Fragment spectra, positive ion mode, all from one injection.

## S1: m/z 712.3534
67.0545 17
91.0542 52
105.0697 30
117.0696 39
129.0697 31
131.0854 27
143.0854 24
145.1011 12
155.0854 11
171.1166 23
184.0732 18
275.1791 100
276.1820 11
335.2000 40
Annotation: Candidate ion formulas, none certain: C35H54NO14+ (score 0.59, explains 96%). If right, neutral C35H50O14, [M+NH4]+. If C35H54NO14+: fragments: 335.2000 C23H27O2+, 275.1791 C21H23+, 171.1166 C13H15+, 155.0854 C12H11+, 145.1011 C11H13+, 143.0854 C11H11+, 131.0854 C10H11+, 129.0697 C10H9+, 117.0696 C9H9+, 105.0697 C8H9+, 91.0542 C7H7+, 67.0545 C5H7+. tR 6.4 min.

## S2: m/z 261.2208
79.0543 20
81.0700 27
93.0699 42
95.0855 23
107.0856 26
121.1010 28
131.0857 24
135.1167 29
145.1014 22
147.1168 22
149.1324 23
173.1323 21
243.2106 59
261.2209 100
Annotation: A weak lead: FA 18:3, C18H30O2, [M+H-H2O]+. tR 6.3 min.
Peak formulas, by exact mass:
  79.0543 C6H7+
  81.0700 C6H9+
  93.0699 C7H9+
  95.0855 C7H11+
  107.0856 C8H11+
  121.1010 C9H13+
  131.0857 C10H11+
  135.1167 C10H15+
  145.1014 C11H13+
  147.1168 C11H15+
  149.1324 C11H17+
  173.1323 C13H17+
  243.2106 C18H27+
  261.2209 C18H29O+ (precursor)

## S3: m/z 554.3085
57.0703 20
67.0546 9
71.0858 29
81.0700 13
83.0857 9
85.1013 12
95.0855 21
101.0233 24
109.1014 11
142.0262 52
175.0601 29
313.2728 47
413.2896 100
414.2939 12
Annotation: Likely the lipid PE 20:1;O2 (C25H48NO10P, [M+H]+). tR 6.4 min.
Peak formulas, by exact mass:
  57.0703 C4H9+
  67.0546 C5H7+
  71.0858 C5H11+
  81.0700 C6H9+
  83.0857 C6H11+
  85.1013 C6H13+
  95.0855 C7H11+
  101.0233 C4H5O3+
  109.1014 C8H13+
  142.0262 C2H9NO4P+
  175.0601 C7H11O5+
  313.2728 C19H37O3+
  413.2896 C23H41O6+

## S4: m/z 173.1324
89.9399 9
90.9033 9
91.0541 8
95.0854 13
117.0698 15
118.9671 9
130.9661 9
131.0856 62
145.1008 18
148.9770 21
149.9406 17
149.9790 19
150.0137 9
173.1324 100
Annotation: Tentative composition C13H17+. tR 6.3 min.

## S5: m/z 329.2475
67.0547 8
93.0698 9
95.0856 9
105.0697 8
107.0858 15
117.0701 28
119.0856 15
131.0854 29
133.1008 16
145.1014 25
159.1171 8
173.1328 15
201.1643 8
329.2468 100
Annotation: Likely the lipid FA 22:5;O (C22H34O3, [M+H-H2O]+). tR 6.4 min.
Peak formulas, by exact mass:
  67.0547 C5H7+
  93.0698 C7H9+
  95.0856 C7H11+
  105.0697 C8H9+
  107.0858 C8H11+
  117.0701 C9H9+
  119.0856 C9H11+
  131.0854 C10H11+
  133.1008 C10H13+
  145.1014 C11H13+
  159.1171 C12H15+
  173.1328 C13H17+
  201.1643 C15H21+
  329.2468 C22H33O2+ (precursor)

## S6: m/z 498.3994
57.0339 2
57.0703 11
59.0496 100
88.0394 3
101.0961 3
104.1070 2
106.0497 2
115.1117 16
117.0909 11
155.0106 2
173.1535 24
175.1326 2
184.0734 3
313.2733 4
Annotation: Ion C25H56NO8+, likely [M+NH4]+ of C25H52O8; structure open. This scan alone may not settle the call. tR 6.4 min.
Candidates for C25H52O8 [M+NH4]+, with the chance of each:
  CCCCOCC(C)OCC(C)OCC(C)OCC(C)OCC(C)OCC(C)OCC(C)O 23%
  CCCCOC(C)COC(C)COC(C)COC(C)COC(C)COC(C)COC(C)CO 6%
  not listed 71%
Peak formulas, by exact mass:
  57.0703 C4H9+
  59.0496 C3H7O+
  115.1117 C7H15O+
  117.0909 C6H13O2+
  173.1535 C10H21O2+

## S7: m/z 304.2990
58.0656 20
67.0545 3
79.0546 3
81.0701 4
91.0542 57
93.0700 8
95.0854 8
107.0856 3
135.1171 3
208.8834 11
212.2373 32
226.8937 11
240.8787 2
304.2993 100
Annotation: Likely Benzododecinium, CCCCCCCCCCCC[N+](C)(C)Cc1ccccc1 or a close isomer (C21H38N, [M]+). tR 6.2 min.
Candidates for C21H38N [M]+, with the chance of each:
  Benzododecinium, CCCCCCCCCCCC[N+](C)(C)Cc1ccccc1 71%
  not listed 29%
Peak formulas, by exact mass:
  58.0656 C3H8N+
  67.0545 C5H7+
  79.0546 C6H7+
  81.0701 C6H9+
  91.0542 C7H7+
  93.0700 C7H9+
  95.0854 C7H11+
  107.0856 C8H11+
  135.1171 C10H15+
  212.2373 C14H30N+
  304.2993 C21H38N+ (precursor)

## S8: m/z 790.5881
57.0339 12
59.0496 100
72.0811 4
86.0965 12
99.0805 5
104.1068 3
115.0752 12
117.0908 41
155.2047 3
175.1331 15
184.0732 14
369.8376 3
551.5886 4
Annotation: [M+NH4]+ of C39H80O14, probably CC(O)COC(C)COC(C)COC(C)COC(C)COC(C)COC(C)COC(C)COC(C)COC(C)COC(C)COC(C)COC(C)CO. Class: Organooxygen compounds. tR 6.3 min.
Candidates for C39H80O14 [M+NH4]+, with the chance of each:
  CC(O)COC(C)COC(C)COC(C)COC(C)COC(C)COC(C)COC(C)COC(C)COC(C)COC(C)COC(C)COC(C)CO 75%
  not listed 25%
Peak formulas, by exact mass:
  57.0339 C3H5O+
  59.0496 C3H7O+
  99.0805 C6H11O+
  115.0752 C6H11O2+
  117.0908 C6H13O2+
  175.1331 C9H19O3+
  184.0732 C9H12O4+•

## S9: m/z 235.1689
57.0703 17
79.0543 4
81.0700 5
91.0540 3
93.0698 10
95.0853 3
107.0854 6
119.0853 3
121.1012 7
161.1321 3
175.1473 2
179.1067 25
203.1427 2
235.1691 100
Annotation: Composition C15H23O2+; not identified further. This scan alone may not settle the call. tR 6.3 min.
Candidates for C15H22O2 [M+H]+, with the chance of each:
  3,5-Ditert-butyl-4-hydroxybenzaldehyde, CC(C)(C)c1cc(C=O)cc(C(C)(C)C)c1O 11%
  3,5-Di-tert-butylsalicylaldehyde, CC(C)(C)c1cc(C=O)c(O)c(C(C)(C)C)c1 3%
  not listed 86%
Peak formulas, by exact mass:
  57.0703 C4H9+
  79.0543 C6H7+
  81.0700 C6H9+
  91.0540 C7H7+
  93.0698 C7H9+
  95.0853 C7H11+
  107.0854 C8H11+
  119.0853 C9H11+
  121.1012 C9H13+
  161.1321 C12H17+
  175.1473 C13H19+
  179.1067 C11H15O2+
  203.1427 C14H19O+
  235.1691 C15H23O2+ (precursor)

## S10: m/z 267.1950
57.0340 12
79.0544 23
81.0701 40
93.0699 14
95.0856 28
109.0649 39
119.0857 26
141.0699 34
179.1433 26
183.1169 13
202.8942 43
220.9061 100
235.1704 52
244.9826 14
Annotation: Ion C16H27O3+, likely [M+H]+ of C16H26O3; structure open. tR 6.4 min.
Peak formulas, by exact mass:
  57.0340 C3H5O+
  79.0544 C6H7+
  81.0701 C6H9+
  93.0699 C7H9+
  95.0856 C7H11+
  109.0649 C7H9O+
  119.0857 C9H11+
  141.0699 C11H9+
  179.1433 C12H19O+
  183.1169 C14H15+

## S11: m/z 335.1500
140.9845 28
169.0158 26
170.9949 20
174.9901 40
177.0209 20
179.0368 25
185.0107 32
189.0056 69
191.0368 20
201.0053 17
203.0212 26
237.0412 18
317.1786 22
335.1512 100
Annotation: Reads as nickel adduct ion (NiC16H27N3O+). tR 6.3 min.

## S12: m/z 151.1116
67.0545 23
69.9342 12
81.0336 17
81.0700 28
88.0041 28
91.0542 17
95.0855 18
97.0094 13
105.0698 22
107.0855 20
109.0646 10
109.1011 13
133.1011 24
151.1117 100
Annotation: Composition C10H15O+; not identified further. tR 6.2 min.
Peak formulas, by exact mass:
  67.0545 C5H7+
  81.0336 C5H5O+
  81.0700 C6H9+
  91.0542 C7H7+
  95.0855 C7H11+
  105.0698 C8H9+
  107.0855 C8H11+
  109.0646 C7H9O+
  109.1011 C8H13+
  133.1011 C10H13+
  151.1117 C10H15O+ (precursor)

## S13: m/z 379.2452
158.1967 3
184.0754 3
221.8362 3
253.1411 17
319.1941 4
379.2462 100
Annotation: Tentative composition C20H36NaO5+. tR 6.5 min.
Peak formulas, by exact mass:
  253.1411 C12H22NaO4+
  379.2462 C20H36NaO5+ (precursor)

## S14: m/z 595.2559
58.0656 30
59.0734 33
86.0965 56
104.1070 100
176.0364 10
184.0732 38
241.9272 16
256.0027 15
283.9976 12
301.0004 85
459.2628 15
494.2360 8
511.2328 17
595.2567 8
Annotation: Small ions: 104.1070 C5H14NO+, 86.0965 C5H12N+, 58.0656 C3H8N+. Often a marker: 104.1070 (choline); isomers are possible. tR 6.2 min.

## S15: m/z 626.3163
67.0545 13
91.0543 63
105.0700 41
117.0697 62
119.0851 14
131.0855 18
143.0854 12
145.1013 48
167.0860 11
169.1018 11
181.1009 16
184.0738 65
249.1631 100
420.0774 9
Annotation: Small ions: 169.1018 C13H13+, 145.1013 C11H13+, 143.0854 C11H11+, 131.0855 C10H11+, 119.0851 C9H11+, 117.0697 C9H9+, 105.0700 C8H9+, 91.0543 C7H7+, 67.0545 C5H7+. Often a marker: 91.0543 (benzyl or tropylium); isomers are possible. tR 6.3 min.

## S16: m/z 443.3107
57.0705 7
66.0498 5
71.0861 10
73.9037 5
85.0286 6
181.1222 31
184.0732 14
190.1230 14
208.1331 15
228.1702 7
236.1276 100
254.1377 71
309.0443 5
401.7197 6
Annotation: Tentative composition C23H43N2O6+. This ion alone may not settle the call. tR 6.5 min.
Peak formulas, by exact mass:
  57.0705 C4H9+
  71.0861 C5H11+
  85.0286 C4H5O2+
  181.1222 C11H17O2+
  184.0732 C9H12O4+•
  190.1230 C12H16NO+
  208.1331 C12H18NO2+
  236.1276 C13H18NO3+
  254.1377 C13H20NO4+

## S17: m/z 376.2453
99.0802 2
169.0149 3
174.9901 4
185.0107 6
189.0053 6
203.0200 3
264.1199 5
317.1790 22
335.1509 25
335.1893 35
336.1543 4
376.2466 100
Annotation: Tentative composition C20H35NNaO4+. This ion alone may not settle the call. tR 6.3 min.

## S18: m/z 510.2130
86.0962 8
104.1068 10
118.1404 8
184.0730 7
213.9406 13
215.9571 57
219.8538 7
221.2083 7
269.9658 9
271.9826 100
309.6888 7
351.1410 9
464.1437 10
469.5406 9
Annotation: Small ions: 104.1068 C5H14NO+, 86.0962 C5H12N+. tR 6.2 min.

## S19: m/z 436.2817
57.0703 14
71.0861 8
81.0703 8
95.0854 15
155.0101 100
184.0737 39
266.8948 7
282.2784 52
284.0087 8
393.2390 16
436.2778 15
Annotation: Candidate ion formulas, none certain: C21H43NO6P+ (score 0.64, explains 88%). If right, neutral C21H42NO6P, [M+H]+. If C21H43NO6P+: fragments: 393.2390 C19H38O6P+, 282.2784 C18H36NO+, 184.0737 C5H15NO4P+, 155.0101 C3H8O5P+, 95.0854 C7H11+, 81.0703 C6H9+, 71.0861 C5H11+, 57.0703 C4H9+. tR 6.2 min.

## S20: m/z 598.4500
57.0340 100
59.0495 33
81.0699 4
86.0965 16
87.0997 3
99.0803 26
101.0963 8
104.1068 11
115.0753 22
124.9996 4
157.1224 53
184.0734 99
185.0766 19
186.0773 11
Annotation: Small ions: 157.1224 C9H17O2+, 115.0753 C6H11O2+, 104.1068 C5H14NO+, 101.0963 C6H13O+, 99.0803 C6H11O+, 86.0965 C5H12N+, 59.0495 C3H7O+, 57.0340 C3H5O+. tR 6.4 min.

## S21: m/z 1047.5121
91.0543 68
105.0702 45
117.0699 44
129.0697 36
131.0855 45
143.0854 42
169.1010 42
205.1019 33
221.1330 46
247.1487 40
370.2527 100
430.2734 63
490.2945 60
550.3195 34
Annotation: Small ions: 169.1010 C13H13+, 143.0854 C11H11+, 131.0855 C10H11+, 129.0697 C10H9+, 117.0699 C9H9+, 105.0702 C8H9+, 91.0543 C7H7+. Often a marker: 91.0543 (benzyl or tropylium); isomers are possible. tR 6.3 min.

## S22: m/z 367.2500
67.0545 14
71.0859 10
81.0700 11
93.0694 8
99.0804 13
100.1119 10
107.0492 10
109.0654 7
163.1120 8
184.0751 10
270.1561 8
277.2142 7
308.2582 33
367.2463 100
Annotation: Small ions: 163.1120 C11H15O+, 109.0654 C7H9O+, 107.0492 C7H7O+, 100.1119 C6H14N+, 99.0804 C6H11O+, 93.0694 C7H9+, 81.0700 C6H9+, 71.0859 C5H11+, 67.0545 C5H7+. tR 6.4 min.

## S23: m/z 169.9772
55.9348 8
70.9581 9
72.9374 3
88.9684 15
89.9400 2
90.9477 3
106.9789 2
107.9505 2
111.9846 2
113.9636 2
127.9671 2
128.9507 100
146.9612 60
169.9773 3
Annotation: Likely inorganic or metal-containing ion. tR 6.3 min.

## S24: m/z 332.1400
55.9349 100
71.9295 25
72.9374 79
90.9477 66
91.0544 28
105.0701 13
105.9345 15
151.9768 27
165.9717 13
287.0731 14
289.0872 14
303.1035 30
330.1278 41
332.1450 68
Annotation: Reads as iron adduct ion (FeC14H27N3ONa+). tR 6.3 min.

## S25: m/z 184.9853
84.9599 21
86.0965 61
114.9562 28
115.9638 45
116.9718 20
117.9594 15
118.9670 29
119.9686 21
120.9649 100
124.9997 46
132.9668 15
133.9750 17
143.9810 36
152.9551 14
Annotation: Likely inorganic or metal-containing ion. This scan alone may not settle the call. tR 6.2 min.

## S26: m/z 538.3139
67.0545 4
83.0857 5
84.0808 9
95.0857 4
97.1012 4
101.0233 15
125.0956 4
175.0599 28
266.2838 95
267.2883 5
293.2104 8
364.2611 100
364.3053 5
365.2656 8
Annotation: A weak lead: PE O-20:2;O2, C25H48NO9P, [M+H]+. tR 6.5 min.
Peak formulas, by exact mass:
  67.0545 C5H7+
  83.0857 C6H11+
  84.0808 C5H10N+
  97.1012 C7H13+
  101.0233 C4H5O3+
  125.0956 C8H13O+
  175.0599 C7H11O5+
  266.2838 C18H36N+
  293.2104 C18H29O3+
  364.2611 C18H39NO4P+
  364.3053 C19H42NO5+

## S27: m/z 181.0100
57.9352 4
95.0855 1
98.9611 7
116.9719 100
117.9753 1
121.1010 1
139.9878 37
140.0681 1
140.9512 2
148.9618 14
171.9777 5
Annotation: Likely inorganic or metal-containing ion. tR 6.4 min.

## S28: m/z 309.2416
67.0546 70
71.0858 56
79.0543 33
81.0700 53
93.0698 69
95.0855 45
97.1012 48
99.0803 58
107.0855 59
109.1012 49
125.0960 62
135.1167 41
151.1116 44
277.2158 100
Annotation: A weak lead: FA 18:3;O methyl ester, C19H32O3, [M+H]+. tR 6.3 min.
Peak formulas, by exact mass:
  67.0546 C5H7+
  71.0858 C5H11+
  79.0543 C6H7+
  81.0700 C6H9+
  93.0698 C7H9+
  95.0855 C7H11+
  97.1012 C7H13+
  99.0803 C6H11O+
  107.0855 C8H11+
  109.1012 C8H13+
  125.0960 C8H13O+
  135.1167 C10H15+
  151.1116 C10H15O+
  277.2158 C18H29O2+

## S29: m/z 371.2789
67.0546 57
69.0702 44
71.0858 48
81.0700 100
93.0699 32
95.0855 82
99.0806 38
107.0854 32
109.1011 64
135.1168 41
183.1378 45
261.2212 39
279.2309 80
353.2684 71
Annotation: Ion C21H39O5+, likely [M+H]+ of C21H38O5; structure open. tR 6.4 min.
Peak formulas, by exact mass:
  67.0546 C5H7+
  69.0702 C5H9+
  71.0858 C5H11+
  81.0700 C6H9+
  93.0699 C7H9+
  95.0855 C7H11+
  99.0806 C6H11O+
  107.0854 C8H11+
  109.1011 C8H13+
  135.1168 C10H15+
  183.1378 C11H19O2+
  261.2212 C18H29O+
  279.2309 C18H31O2+
  353.2684 C21H37O4+

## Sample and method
Species: Mus musculus
Mass spectrometer: Q Exactive
Preparation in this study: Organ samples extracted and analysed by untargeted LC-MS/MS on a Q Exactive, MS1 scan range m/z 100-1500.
Material: trachea
Sex: female
Study: ABX 3D Mouse Plates 22-28
Tags: 3DMouse
